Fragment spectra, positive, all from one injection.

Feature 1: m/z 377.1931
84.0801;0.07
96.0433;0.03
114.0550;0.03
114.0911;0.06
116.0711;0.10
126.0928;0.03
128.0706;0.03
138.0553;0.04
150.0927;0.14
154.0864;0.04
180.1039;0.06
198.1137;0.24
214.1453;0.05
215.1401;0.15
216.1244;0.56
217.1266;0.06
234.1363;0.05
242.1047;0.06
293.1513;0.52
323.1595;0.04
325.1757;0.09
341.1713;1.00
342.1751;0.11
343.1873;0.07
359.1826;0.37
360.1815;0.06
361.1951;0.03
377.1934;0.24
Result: C16H29N2O8+; most likely C16H28N2O8 as [M+H]+. No structure assigned. Likely class: Carboxylic acids and derivatives. Confidence 0.88. Observed at 150 s.
Candidates for C16H28N2O8 [M+H]+, with the chance of each: CC(C)C(NCC(=O)C(O)C(O)C(O)CO)C(=O)N1CCCC1C(=O)O (in silico) (0.09) | CC(C)C(NCC1(O)OC(CO)C(O)C1O)C(=O)N1CCCC1C(=O)O (in silico) (0.05) | other (0.86)
Assigned peaks: 377.1934 C16H29N2O8+ (precursor) | 359.1826 C16H27N2O7+ | 341.1713 C16H25N2O6+ | 293.1513 C15H21N2O4+ | 242.1047 C11H16NO5+ | 216.1244 C10H18NO4+ | 215.1401 C10H19N2O3+ | 214.1453 C11H20NO3+ | 198.1137 C10H16NO3+ | 150.0927 C9H12NO+ | 138.0553 C7H8NO2+ | 116.0711 C5H10NO2+ | 114.0911 C6H12NO+

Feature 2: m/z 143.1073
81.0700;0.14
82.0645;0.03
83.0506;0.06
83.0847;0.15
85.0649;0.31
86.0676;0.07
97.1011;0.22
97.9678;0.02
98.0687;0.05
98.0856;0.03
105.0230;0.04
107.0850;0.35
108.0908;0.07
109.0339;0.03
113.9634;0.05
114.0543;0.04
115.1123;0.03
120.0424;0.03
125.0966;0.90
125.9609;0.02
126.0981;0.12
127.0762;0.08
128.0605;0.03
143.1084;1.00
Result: Ion formula C8H15O2+; adduct and structure open. A better scan would help confirm this. Confidence 0.98. Observed at 157 s.
Assigned peaks: 143.1084 C8H15O2+ (precursor) | 127.0762 C7H11O2+ | 125.0966 C8H13O+ | 97.1011 C7H13+ | 85.0649 C5H9O+ | 81.0700 C6H9+

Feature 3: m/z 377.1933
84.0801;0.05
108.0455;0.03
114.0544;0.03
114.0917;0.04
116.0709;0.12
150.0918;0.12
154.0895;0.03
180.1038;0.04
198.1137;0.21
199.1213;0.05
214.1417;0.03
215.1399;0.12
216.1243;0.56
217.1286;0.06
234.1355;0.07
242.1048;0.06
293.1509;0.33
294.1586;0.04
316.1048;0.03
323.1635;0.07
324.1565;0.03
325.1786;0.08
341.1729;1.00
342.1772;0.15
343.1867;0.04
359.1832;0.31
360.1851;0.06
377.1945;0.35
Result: C16H29N2O8+; most likely C16H28N2O8 as [M+H]+. No structure assigned. Confidence 0.88. Observed at 151 s.
Candidates for C16H28N2O8 [M+H]+, with the chance of each: CC(C)C(NCC(=O)C(O)C(O)C(O)CO)C(=O)N1CCCC1C(=O)O (in silico) (0.09) | CC(C)C(NCC1(O)OC(CO)C(O)C1O)C(=O)N1CCCC1C(=O)O (in silico) (0.05) | other (0.86)
Assigned peaks: 377.1945 C16H29N2O8+ (precursor) | 359.1832 C16H27N2O7+ | 341.1729 C16H25N2O6+ | 293.1509 C15H21N2O4+ | 234.1355 C10H20NO5+ | 216.1243 C10H18NO4+ | 215.1399 C10H19N2O3+ | 198.1137 C10H16NO3+ | 150.0918 C9H12NO+ | 116.0709 C5H10NO2+ | 114.0917 C6H12NO+

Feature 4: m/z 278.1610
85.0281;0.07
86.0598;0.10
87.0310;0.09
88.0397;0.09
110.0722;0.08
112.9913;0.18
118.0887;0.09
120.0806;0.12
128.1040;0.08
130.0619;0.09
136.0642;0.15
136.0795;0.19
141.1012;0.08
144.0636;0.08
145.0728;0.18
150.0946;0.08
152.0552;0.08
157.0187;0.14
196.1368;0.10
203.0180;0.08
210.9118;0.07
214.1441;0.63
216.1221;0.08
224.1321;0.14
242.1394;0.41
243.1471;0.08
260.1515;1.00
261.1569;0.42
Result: C12H24NO6+; most likely C12H23NO6 as [M+H]+. No structure assigned. A better scan would help confirm this. Confidence 0.92. Observed at 146 s.
Assigned peaks: 260.1515 C12H22NO5+ | 242.1394 C12H20NO4+ | 214.1441 C11H20NO3+ | 152.0552 C4H10NO5+ | 120.0806 C8H10N+ | 88.0397 C3H6NO2+ | 86.0598 C4H8NO+ | 85.0281 C4H5O2+

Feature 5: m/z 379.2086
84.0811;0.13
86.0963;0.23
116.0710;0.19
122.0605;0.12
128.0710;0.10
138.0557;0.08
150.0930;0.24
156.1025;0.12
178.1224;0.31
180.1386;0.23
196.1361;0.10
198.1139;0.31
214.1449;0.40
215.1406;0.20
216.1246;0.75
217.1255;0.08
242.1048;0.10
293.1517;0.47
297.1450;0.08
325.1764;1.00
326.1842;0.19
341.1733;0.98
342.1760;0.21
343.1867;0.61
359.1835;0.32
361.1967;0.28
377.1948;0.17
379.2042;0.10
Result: Ranked ion formulas (unconfirmed): C16H31N2O8+ (score 0.88, explains 92%). Top candidate: [M+H]+ of C16H30N2O8. Under C16H31N2O8+: fragments: 361.1967 C16H29N2O7+, 343.1867 C16H27N2O6+, 325.1764 C16H25N2O5+, 297.1450 C14H21N2O5+, 293.1517 C15H21N2O4+, 216.1246 C10H18NO4+, 215.1406 C10H19N2O3+, 214.1449 C11H20NO3+, 198.1139 C10H16NO3+, 180.1386 C11H18NO+, 178.1224 C11H16NO+, 156.1025 C8H14NO2+, 138.0557 C7H8NO2+, 128.0710 C6H10NO2+, 122.0605 C7H8NO+, 116.0710 C5H10NO2+, 86.0963 C5H12N+, 84.0811 C5H10N+. Neutral losses: 2 H2O to 343.1867, 3 H2O to 325.1764. Observed at 147 s.

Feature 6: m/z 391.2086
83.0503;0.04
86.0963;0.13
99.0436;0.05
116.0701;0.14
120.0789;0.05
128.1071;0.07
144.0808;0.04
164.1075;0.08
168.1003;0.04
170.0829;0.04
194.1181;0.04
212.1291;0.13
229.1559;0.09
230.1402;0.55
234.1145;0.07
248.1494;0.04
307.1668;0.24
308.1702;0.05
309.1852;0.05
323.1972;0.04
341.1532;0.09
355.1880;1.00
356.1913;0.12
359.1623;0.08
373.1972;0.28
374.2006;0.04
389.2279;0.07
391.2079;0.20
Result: C17H31N2O8+; most likely C17H30N2O8 as [M+H]+. No structure assigned. Likely class: Carboxylic acids and derivatives. Confidence 0.89. Observed at 162 s.
Candidates for C17H30N2O8 [M+H]+, with the chance of each: CC(C)CC(NCC(=O)C(O)C(O)C(O)CO)C(=O)N1CCCC1C(=O)O (in silico) (0.17) | CCC(C)C(NCC(=O)C(O)C(O)C(O)CO)C(=O)N1CCCC1C(=O)O (in silico) (0.03) | other (0.80)
Assigned peaks: 391.2079 C17H31N2O8+ (precursor) | 373.1972 C17H29N2O7+ | 355.1880 C17H27N2O6+ | 307.1668 C16H23N2O4+ | 230.1402 C11H20NO4+ | 229.1559 C11H21N2O3+ | 212.1291 C11H18NO3+ | 194.1181 C11H16NO2+ | 164.1075 C10H14NO+ | 128.1071 C7H14NO+ | 99.0436 C5H7O2+ | 86.0963 C5H12N+ | 83.0503 C5H7O+

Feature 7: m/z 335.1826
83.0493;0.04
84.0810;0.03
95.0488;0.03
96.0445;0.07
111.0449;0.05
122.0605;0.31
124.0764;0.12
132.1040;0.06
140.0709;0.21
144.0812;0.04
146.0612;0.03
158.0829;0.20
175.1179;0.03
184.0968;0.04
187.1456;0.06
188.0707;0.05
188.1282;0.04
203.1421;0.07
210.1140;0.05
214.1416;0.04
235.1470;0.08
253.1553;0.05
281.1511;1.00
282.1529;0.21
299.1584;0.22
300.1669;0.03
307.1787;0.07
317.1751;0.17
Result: Ion formula probably C14H27N2O7+. A better scan would help confirm this. Confidence 0.71. Observed at 150 s.
Assigned peaks: 281.1511 C14H21N2O4+ | 253.1553 C13H21N2O3+ | 210.1140 C11H16NO3+ | 188.1282 C9H18NO3+ | 188.0707 C11H10NO2+ | 187.1456 C9H19N2O2+ | 184.0968 C9H14NO3+ | 140.0709 C7H10NO2+ | 124.0764 C7H10NO+ | 122.0605 C7H8NO+ | 111.0449 C6H7O2+ | 96.0445 C5H6NO+

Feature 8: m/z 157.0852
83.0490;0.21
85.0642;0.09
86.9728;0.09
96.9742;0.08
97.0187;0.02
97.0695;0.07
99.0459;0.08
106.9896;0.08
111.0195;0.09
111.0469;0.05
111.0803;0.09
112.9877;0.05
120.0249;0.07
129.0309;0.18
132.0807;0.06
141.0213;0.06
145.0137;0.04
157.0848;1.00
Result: Neutral losses: CH2O2 to 111.0803. Observed at 145 s.

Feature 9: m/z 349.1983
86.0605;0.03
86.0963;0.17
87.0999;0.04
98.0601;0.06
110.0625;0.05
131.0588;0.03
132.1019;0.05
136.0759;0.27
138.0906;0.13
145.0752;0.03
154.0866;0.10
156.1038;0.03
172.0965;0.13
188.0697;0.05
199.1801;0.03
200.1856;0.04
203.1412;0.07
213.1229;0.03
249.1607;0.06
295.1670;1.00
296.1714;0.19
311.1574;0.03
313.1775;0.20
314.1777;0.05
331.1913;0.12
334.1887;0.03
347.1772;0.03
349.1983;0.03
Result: Ranked ion formulas (unconfirmed): C15H29N2O7+ (score 0.83, explains 64%). Top candidate: [M+H]+ of C15H28N2O7. Under C15H29N2O7+: fragments: 313.1775 C15H25N2O5+, 295.1670 C15H23N2O4+, 249.1607 C14H21N2O2+, 154.0866 C8H12NO2+, 136.0759 C8H10NO+, 132.1019 C6H14NO2+, 98.0601 C5H8NO+, 86.0963 C5H12N+. Neutral losses: 2 H2O to 313.1775, 3 H2O to 295.1670. Observed at 158 s.

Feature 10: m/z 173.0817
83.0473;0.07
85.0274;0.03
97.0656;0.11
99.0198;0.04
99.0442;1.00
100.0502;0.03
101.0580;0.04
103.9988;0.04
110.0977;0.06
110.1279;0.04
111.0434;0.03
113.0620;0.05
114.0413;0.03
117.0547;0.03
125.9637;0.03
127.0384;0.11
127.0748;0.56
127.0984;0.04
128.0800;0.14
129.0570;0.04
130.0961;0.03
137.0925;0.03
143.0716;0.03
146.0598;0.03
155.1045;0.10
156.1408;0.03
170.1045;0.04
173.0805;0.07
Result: Ion formula probably C8H13O4+. A better scan would help confirm this. Confidence 0.89. Observed at 163 s.
Assigned peaks: 173.0805 C8H13O4+ (precursor) | 99.0442 C5H7O2+ | 97.0656 C6H9O+

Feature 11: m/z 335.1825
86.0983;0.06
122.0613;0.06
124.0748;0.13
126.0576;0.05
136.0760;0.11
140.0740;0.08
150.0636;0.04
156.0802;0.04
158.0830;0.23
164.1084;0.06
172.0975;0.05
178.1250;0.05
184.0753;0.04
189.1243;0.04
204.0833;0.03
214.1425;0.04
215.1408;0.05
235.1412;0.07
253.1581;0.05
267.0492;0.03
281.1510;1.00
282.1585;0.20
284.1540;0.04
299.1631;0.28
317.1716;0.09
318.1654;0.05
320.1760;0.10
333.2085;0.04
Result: Ion formula probably C14H27N2O7+. Confidence 0.51. Observed at 147 s.
Assigned peaks: 317.1716 C14H25N2O6+ | 299.1631 C14H23N2O5+ | 282.1585 C14H22N2O4+• | 281.1510 C14H21N2O4+ | 215.1408 C10H19N2O3+ | 189.1243 C8H17N2O3+ | 172.0975 C8H14NO3+ | 164.1084 C10H14NO+ | 136.0760 C8H10NO+ | 122.0613 C7H8NO+

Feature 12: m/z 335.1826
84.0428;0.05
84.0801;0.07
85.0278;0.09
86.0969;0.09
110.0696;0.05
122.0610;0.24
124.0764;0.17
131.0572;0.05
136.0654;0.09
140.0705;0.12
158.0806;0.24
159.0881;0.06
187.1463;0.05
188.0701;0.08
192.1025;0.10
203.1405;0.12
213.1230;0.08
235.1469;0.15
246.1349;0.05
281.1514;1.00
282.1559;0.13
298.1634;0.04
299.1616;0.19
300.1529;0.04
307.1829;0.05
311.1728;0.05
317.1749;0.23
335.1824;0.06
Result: Ion formula probably C14H27N2O7+. Confidence 0.72. Observed at 151 s.
Assigned peaks: 335.1824 C14H27N2O7+ (precursor) | 299.1616 C14H23N2O5+ | 281.1514 C14H21N2O4+ | 246.1349 C11H20NO5+ | 203.1405 C9H19N2O3+ | 192.1025 C11H14NO2+ | 140.0705 C7H10NO2+ | 124.0764 C7H10NO+ | 122.0610 C7H8NO+ | 86.0969 C5H12N+ | 85.0278 C4H5O2+

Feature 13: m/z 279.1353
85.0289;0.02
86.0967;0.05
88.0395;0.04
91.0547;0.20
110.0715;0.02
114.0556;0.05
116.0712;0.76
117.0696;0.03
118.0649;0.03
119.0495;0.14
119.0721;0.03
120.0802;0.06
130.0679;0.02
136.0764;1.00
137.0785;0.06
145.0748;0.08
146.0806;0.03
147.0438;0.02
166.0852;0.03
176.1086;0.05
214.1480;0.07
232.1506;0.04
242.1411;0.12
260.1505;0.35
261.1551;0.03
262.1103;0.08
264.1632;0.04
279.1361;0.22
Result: Tentatively tyrosyl-proline, NC(Cc1ccc(O)cc1)C(=O)N1CCCC1C(=O)O or a related isomer (C14H18N2O4, [M+H]+). Likely class: Carboxylic acids and derivatives. Confidence 0.57. Observed at 153 s.
Candidates for C14H18N2O4 [M+H]+, with the chance of each: tyrosyl-proline, NC(Cc1ccc(O)cc1)C(=O)N1CCCC1C(=O)O (0.57) | other (0.43)
Assigned peaks: 279.1361 C14H19N2O4+ (precursor) | 176.1086 C11H14NO+ | 136.0764 C8H10NO+ | 119.0495 C8H7O+ | 116.0712 C5H10NO2+ | 114.0556 C5H8NO2+ | 91.0547 C7H7+ | 86.0967 C5H12N+

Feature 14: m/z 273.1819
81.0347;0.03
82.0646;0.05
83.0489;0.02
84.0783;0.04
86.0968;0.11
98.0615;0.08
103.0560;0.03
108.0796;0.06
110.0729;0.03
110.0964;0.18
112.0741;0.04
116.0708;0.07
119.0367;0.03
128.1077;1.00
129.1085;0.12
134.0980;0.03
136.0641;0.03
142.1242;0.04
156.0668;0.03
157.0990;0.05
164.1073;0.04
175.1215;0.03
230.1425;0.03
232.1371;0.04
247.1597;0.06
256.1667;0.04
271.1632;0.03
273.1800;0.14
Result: Ion formula probably C13H25N2O4+. A better scan would help confirm this. Confidence 0.69. Observed at 154 s.
Assigned peaks: 273.1800 C13H25N2O4+ (precursor) | 164.1073 C10H14NO+ | 128.1077 C7H14NO+ | 116.0708 C5H10NO2+ | 110.0964 C7H12N+ | 86.0968 C5H12N+ | 82.0646 C5H8N+

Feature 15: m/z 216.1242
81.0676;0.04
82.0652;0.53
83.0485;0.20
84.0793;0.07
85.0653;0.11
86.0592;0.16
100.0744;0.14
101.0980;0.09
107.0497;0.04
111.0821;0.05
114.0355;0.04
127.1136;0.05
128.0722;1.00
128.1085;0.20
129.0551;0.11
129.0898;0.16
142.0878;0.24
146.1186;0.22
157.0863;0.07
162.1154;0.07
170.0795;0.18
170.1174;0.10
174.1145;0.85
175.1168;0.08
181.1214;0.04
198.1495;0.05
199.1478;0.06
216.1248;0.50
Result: Ion formula C10H18NO4+; adduct and structure open. A better scan would help confirm this. Observed at 167 s.

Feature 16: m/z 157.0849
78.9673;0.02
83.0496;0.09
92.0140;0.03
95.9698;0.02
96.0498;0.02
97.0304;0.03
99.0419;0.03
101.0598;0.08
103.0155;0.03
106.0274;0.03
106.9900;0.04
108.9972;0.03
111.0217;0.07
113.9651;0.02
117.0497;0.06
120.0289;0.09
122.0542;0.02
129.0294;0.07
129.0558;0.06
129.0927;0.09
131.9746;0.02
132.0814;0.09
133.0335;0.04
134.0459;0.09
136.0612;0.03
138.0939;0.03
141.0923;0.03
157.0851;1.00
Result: Low-mass fragments fit 83.0496 C5H7O+. Observed at 148 s.

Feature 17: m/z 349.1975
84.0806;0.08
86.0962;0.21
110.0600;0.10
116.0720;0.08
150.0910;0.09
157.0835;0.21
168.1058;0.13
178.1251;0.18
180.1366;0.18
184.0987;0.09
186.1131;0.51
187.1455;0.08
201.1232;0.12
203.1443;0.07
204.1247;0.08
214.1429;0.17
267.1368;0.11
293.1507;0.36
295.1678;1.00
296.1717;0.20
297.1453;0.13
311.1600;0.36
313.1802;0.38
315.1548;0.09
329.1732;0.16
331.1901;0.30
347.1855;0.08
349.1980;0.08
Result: Ion formula probably C15H29N2O7+. A better scan would help confirm this. Observed at 147 s.

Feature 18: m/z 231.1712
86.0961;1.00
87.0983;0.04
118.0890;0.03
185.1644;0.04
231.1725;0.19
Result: [M+H]+ of C11H22N2O3; probably ValylIsoleucine, CCC(C)C(NC(=O)C(N)C(C)C)C(=O)O or a near isomer. Likely class: Carboxylic acids and derivatives. A better scan would help confirm this. Confidence 0.72. Observed at 146 s.
Assigned peaks: 231.1725 C11H23N2O3+ (precursor) | 86.0961 C5H12N+

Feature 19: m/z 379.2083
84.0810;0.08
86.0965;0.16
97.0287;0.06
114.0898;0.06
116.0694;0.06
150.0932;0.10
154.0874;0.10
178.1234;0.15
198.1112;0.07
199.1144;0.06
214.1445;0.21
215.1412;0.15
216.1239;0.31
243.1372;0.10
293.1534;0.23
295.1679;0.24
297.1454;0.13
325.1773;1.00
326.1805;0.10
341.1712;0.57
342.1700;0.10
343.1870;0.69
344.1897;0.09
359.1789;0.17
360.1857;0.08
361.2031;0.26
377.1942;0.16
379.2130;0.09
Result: Ranked ion formulas (unconfirmed): C16H31N2O8+ (score 0.28, explains 67%). Neutral losses: 2 H2O to 343.1870, 3 H2O to 325.1773. Low-mass fragments fit 154.0874 C8H12NO2+, 86.0965 C5H12N+, 84.0810 C5H10N+. Observed at 145 s.

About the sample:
Species: Homo sapiens
MS platform: maXis
Extract: 90% ethanol
Material: stool
Treatment: antibiotic use: Never
Clinical group: rotavirus vaccine non-responder
Cesarean delivery: No
Dataset: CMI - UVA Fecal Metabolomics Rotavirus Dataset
Keywords: CMI, GNPS, Fecal, Metabolomics
